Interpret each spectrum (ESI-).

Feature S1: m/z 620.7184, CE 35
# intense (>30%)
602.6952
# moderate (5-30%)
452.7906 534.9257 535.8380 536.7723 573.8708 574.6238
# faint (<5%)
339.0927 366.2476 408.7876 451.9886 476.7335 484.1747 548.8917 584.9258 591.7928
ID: Likely inorganic or metal-containing ion. Estimated probability 0.65. Retention time: 688 s.

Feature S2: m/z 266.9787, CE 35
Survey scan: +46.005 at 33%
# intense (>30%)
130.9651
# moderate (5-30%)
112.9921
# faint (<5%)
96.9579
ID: Likely inorganic or metal-containing ion. Estimated probability 0.65. Retention time: 692 s.

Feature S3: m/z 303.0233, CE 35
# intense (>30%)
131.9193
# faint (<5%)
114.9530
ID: Likely inorganic or metal-containing ion. Estimated probability 0.65. Retention time: 697 s.

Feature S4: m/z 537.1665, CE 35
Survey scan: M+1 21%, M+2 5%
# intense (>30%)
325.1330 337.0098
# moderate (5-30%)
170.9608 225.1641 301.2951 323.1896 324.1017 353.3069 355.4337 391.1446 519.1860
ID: Formula candidates: C23H29N4O9S- (69% of fragment height). Retention time: 737 s.

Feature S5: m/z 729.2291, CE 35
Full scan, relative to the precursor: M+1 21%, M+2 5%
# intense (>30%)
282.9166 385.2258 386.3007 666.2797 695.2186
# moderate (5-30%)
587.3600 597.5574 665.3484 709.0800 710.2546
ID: Formula candidates: C23H46N4O18PS- (65% of fragment height). Retention time: 805 s.

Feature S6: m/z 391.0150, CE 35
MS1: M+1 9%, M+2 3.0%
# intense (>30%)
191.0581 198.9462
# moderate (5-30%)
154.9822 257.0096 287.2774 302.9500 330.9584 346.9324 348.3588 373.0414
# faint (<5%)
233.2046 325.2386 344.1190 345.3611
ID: Unassigned. Retention time: 877 s.

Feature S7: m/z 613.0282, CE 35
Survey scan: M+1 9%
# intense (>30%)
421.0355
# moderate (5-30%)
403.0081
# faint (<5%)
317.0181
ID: Formula candidates: C18H17N2O22- (93% of fragment height). Retention time: 899 s.

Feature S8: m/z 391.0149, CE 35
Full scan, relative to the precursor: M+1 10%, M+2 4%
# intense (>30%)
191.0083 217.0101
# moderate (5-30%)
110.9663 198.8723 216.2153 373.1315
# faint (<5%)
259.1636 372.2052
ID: Formula candidates: C13H16BrN2O7- (48% of fragment height). Retention time: 910 s.

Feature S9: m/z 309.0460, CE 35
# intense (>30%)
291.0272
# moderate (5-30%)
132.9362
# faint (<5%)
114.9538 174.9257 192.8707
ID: Likely inorganic or metal-containing ion. A better scan would help confirm this. Estimated probability 0.78. Retention time: 983 s.

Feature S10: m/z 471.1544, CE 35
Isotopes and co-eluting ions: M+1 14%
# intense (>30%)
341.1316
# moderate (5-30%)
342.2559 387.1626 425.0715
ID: Formula candidates: C28H24FN2O2S- (56% of fragment height). Retention time: 1019 s.

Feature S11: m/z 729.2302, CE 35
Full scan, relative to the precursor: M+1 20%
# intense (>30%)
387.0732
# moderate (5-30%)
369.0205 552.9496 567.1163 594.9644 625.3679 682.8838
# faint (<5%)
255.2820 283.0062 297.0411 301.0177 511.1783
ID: Formula candidates: C38H37N2O13- (53% of fragment height); C26H41N4O20- (57% of fragment height). Retention time: 1020 s.

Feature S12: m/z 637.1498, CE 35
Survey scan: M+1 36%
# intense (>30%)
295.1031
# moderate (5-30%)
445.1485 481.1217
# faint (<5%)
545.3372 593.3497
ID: Formula candidates: C20H34N2O19P- (77% of fragment height). Retention time: 1042 s.

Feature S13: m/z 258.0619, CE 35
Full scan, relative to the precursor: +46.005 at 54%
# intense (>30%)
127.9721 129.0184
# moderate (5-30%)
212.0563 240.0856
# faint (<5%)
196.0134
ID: Losses from the precursor: CH2O2 to 212.0563, C5H7NO3 to 129.0184. Retention time: 1072 s.

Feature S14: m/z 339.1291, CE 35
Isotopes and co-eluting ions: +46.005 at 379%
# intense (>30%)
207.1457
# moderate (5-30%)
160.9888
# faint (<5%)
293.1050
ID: Tentative composition C13H23O10-. Another ion of the same compound would help confirm this. Some main peaks are unassigned, so the spectrum may be mixed. Retention time: 1104 s.

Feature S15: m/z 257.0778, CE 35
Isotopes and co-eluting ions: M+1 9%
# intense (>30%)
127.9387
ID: Tentative composition C10H13N2O6-. A better scan would help confirm this. Some main peaks are unassigned, so the spectrum may be mixed. Retention time: 1269 s.

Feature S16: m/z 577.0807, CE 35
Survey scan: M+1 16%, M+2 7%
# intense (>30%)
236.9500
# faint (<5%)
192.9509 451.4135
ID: Likely inorganic or metal-containing ion. Estimated probability 0.65. Retention time: 1285 s.

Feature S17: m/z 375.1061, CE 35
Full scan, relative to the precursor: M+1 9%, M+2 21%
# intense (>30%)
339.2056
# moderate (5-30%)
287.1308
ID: Tentative composition C13H24ClO10-. Another ion of the same compound would help confirm this. Some main peaks are unassigned, so the spectrum may be mixed. Retention time: 1289 s.

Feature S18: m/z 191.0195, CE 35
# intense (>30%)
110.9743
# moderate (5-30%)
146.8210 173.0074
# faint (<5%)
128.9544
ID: Tentative composition C6H7O7-. Some main peaks are unassigned, so the spectrum may be mixed. Retention time: 1369 s.

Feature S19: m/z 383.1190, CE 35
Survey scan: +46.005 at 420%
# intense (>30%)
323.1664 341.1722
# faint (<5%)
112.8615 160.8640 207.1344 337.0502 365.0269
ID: Tentative composition C14H23O12-. Another ion of the same compound would help confirm this. Some main peaks are unassigned, so the spectrum may be mixed. Retention time: 1408 s.

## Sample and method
Listed for the study as a whole: Petroselinum crispum, blank sample
Mass spectrometer: LTQ-FT (Thermo Fisher Scientific)
Run details: organism: Petroselinum crispum; treatment: cultivation shelf grown, 34S labeled; tissue: root; cultivar: Paramount
Study: LC-MS analysis of parsley
Repository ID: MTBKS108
